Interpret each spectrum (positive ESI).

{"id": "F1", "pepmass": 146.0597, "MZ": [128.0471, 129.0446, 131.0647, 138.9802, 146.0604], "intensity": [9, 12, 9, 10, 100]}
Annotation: Ion formula C9H8NO+; adduct and structure open. It comes off at 64 s.

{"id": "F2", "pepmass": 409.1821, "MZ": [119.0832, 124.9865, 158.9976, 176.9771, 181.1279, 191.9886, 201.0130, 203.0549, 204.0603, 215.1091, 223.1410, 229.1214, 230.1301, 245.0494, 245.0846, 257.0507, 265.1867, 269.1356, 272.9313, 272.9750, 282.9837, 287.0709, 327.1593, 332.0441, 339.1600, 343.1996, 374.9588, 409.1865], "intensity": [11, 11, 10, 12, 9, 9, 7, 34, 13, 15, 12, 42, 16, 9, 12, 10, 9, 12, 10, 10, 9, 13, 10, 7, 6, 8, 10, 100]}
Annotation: Tentative composition C19H30NaO8+. It comes off at 160 s.

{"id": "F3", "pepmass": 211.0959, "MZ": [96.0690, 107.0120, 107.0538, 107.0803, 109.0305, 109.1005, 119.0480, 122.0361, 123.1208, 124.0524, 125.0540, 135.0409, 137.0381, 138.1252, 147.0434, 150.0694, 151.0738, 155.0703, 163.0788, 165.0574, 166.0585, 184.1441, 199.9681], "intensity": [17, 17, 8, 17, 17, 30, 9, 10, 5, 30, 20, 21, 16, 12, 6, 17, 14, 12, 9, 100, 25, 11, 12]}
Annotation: C11H15O4+; most likely C11H14O4 as [M+H]+. No structure assigned. Much of the strong signal is not assigned to this ion. It comes off at 179 s.

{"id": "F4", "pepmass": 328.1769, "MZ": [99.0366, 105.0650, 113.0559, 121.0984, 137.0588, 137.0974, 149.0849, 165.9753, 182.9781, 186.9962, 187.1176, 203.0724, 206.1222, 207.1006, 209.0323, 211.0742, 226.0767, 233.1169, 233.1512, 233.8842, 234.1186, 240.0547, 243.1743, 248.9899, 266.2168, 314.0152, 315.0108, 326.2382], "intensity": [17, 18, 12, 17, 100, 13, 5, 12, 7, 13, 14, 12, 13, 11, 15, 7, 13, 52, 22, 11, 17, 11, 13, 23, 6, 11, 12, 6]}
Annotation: Fragments with one fitting formula: 137.0974 C9H13O+, 105.0650 C3H9N2O2+. It comes off at 201 s.

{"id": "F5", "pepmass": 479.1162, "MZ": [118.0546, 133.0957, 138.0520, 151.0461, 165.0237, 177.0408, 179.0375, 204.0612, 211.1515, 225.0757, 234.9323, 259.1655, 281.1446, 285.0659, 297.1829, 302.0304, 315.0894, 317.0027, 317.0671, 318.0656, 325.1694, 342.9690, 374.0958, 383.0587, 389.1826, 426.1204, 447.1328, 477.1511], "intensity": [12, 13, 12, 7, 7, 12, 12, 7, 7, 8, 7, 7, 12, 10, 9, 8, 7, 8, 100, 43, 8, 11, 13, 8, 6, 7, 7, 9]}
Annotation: Ion formula C22H23O12+; adduct and structure open. Much of the strong signal is not assigned to this ion. It comes off at 202 s.

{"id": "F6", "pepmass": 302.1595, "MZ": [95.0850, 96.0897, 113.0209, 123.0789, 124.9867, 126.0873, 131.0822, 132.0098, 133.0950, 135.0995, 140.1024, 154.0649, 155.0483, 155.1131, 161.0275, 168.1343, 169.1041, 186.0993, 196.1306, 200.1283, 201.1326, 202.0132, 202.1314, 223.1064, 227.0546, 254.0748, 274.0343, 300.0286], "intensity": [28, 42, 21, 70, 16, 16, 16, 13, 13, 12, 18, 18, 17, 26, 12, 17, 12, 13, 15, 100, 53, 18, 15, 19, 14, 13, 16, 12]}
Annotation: Tentative composition C14H24NO6+. Much of the strong signal is not assigned to this ion. It comes off at 218 s.

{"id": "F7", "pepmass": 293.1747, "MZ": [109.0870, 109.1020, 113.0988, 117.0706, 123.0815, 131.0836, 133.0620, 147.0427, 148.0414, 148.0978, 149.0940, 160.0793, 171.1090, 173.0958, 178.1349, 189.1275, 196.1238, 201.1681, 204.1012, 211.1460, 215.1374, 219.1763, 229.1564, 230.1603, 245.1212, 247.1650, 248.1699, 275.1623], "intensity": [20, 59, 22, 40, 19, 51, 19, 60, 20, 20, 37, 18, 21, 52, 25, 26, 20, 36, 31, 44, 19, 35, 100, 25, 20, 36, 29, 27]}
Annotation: C17H25O4+; most likely C17H24O4 as [M+H]+. No structure assigned. Much of the strong signal is not assigned to this ion. It comes off at 246 s.

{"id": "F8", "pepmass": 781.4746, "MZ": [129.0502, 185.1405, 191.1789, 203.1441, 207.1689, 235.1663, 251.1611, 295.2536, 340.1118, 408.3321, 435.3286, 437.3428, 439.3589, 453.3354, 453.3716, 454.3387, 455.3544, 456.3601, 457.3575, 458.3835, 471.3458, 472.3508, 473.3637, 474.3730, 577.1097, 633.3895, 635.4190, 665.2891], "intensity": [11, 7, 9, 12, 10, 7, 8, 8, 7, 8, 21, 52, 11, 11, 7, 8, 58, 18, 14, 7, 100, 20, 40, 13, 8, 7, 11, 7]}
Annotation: C42H69O13+; most likely C42H68O13 as [M+H]+. No structure assigned. Estimated probability 0.88. It comes off at 261 s.
Peaks: 191.1789 C14H23+ | 203.1441 C14H19O+ | 437.3428 C30H45O2+ | 439.3589 C30H47O2+ | 453.3354 C30H45O3+ | 453.3716 C31H49O2+ | 455.3544 C30H47O3+ | 471.3458 C30H47O4+ | 473.3637 C30H49O4+ | 474.3730 C30H50O4+• | 633.3895 C32H57O12+ | 635.4190 C36H59O9+
Chance of each structure for C42H68O13 [M+H]+: Saikosaponin A, CC1OC(OC2CCC3(C)C(CCC4(C)C3C=CC35OCC6(CCC(C)(C)CC63)C(O)CC45C)C2(C)CO)C(O)C(OC2OC(CO)C(O)C(O)C2O)C1O 0.15 | CC1OC(OCC2OC(OC3CCC4(C)C(CCC5(C)C4CC=C4C6CC(C)(C)CCC6(C(=O)O)CCC45C)C3(C)CO)C(O)C(O)C2O)C(O)C(O)C1O 0.06 | CC1OC(OC2C(OC3CCC4(C)C(CCC5(C)C4CC=C4C6CC(C)(C)CCC6(C(=O)O)CCC45C)C3(C)CO)OC(CO)C(O)C2O)C(O)C(O)C1O 0.04 | Bryonioside g, CC(CCC(=O)C(C)(C)O)C1CCC2(C)C3CC=C4C(CCC(OC5OC(CO)C(O)C(O)C5OC5OC(C)C(O)C(O)C5O)C4(C)C)C3(C)C(=O)CC12C 0.04 | other 0.71

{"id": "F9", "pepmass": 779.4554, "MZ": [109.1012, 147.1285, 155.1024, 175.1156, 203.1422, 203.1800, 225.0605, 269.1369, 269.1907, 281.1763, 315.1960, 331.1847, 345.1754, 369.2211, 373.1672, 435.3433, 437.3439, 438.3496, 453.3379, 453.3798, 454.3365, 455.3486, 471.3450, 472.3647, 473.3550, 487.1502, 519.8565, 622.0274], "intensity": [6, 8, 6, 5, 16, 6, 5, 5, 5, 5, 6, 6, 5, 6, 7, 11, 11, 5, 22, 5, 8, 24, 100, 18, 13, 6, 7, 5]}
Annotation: Tentative composition C42H67O13+. Estimated probability 0.84. It comes off at 262 s.
Peaks: 109.1012 C8H13+ | 203.1422 C14H19O+ | 203.1800 C15H23+ | 225.0605 C7H13O8+ | 269.1369 C14H21O5+ | 269.1907 C19H25O+ | 281.1763 C16H25O4+ | 315.1960 C20H27O3+ | 345.1754 C13H29O10+ | 369.2211 C27H29O+ | 373.1672 C21H25O6+ | 437.3439 C30H45O2+ | 453.3379 C30H45O3+ | 471.3450 C30H47O4+

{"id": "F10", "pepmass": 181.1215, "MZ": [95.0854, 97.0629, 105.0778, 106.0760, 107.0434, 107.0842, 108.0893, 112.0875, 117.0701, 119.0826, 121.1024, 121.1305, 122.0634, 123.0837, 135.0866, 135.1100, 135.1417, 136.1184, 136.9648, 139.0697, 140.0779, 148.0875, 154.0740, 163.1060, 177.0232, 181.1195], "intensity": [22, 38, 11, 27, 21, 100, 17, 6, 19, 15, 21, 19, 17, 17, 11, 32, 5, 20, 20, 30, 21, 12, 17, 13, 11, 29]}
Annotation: C11H17O2+; most likely C11H16O2 as [M+H]+. No structure assigned. Much of the strong signal is not assigned to this ion. It comes off at 265 s.

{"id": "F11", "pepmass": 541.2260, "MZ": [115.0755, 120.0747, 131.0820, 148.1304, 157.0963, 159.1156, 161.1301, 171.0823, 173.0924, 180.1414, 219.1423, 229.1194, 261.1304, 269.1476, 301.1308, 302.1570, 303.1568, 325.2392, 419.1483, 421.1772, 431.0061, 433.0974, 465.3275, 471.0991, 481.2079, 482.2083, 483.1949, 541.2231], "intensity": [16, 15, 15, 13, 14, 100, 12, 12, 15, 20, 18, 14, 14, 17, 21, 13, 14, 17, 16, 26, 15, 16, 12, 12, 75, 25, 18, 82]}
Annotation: Mass differences fit C2H4O2 to 481.2079. It comes off at 302 s.

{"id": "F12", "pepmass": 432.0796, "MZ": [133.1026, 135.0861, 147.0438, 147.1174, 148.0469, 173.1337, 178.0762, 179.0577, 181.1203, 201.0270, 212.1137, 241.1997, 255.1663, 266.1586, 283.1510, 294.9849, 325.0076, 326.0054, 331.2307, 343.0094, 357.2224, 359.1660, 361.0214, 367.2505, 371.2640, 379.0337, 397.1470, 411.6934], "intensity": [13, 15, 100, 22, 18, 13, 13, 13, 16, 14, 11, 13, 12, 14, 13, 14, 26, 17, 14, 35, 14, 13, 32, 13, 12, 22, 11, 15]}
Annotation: Candidate ion formulas, none certain: C15H19N3O10P+ 0.30. Fragments with one fitting formula: 173.1337 C13H17+, 147.1174 C11H15+, 133.1026 C10H13+. It comes off at 321 s.

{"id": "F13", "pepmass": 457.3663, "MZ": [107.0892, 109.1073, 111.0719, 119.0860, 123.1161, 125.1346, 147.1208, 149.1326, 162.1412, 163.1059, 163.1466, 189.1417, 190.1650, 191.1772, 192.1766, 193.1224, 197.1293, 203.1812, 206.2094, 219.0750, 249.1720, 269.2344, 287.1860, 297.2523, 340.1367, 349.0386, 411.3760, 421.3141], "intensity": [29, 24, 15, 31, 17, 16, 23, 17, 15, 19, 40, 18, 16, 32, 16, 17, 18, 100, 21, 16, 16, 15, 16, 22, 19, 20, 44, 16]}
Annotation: Ion formula C30H49O3+; adduct and structure open. Much of the strong signal is not assigned to this ion. It comes off at 351 s.

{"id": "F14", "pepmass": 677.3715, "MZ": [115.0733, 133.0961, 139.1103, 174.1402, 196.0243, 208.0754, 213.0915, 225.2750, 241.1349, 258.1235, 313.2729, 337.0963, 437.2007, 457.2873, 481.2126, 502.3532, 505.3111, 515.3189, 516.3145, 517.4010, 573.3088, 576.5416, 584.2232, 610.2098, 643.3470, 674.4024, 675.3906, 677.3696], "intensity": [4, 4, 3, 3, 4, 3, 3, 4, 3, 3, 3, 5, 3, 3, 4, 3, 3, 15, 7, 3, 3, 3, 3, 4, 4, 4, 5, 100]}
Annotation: Mass differences fit C6H10O5 to 515.3189. Fragments with one fitting formula: 133.0961 C5H13N2O2+. It comes off at 356 s.

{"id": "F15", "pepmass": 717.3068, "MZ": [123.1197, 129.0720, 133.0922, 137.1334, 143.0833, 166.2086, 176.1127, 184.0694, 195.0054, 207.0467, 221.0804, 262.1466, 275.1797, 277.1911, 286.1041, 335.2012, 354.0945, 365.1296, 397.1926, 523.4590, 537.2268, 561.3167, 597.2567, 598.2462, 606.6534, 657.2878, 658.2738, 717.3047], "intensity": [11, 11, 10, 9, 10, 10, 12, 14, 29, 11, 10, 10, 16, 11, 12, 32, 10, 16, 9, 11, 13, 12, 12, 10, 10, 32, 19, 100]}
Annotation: Mass differences fit C2H4O2 to 657.2878. Fragments with one fitting formula: 137.1334 C10H17+. It comes off at 369 s.

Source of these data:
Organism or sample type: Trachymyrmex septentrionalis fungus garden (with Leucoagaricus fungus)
MS platform: maXis
Extract: dichloromethane-methanol 2:1
Latitude and longitude as deposited: 34.92 N, 79.35 W
Method: UPLC C18 reversed phase, maXis Q-TOF, ESI positive
Health: healthy
Material: fungus garden
Setting: North Carolina (colony collection site)
Dataset: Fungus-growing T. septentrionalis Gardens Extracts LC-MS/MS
